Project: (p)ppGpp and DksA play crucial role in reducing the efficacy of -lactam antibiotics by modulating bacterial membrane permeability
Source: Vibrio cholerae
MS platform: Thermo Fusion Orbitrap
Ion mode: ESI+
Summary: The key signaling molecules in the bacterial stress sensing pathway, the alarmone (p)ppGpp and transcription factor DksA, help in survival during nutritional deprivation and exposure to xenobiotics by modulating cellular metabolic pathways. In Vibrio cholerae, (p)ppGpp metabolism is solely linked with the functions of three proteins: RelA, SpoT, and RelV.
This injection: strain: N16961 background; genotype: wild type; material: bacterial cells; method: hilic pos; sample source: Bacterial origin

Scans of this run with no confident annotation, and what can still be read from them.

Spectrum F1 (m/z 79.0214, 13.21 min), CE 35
5-20%: [50.853,52.030,61.011 [C2H5S+],61.757,63.019,65.879,67.121,74.592]
>50%: [63.998,79.022 [C2H7OS+ (precursor)]]
Annotation: The ion is C2H7OS+.
Candidates for C2H6OS [M+H]+, with the chance of each: Dimethyl sulfoxide, C[S+](C)[O-] (0.07); 2-Mercaptoethanol, OCCS (0.04); none of these (0.89)

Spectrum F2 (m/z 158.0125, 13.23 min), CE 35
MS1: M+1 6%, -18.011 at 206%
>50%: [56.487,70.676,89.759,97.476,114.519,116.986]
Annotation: Reads as inorganic or metal-containing ion. This scan alone may not settle the call.

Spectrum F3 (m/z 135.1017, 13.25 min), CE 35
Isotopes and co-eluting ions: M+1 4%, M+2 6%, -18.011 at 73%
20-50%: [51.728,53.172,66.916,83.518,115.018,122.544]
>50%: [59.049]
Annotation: Ion C6H15O3+, likely [M+H]+ of C6H14O3; structure open. Some main peaks are unassigned, so the spectrum may be mixed.
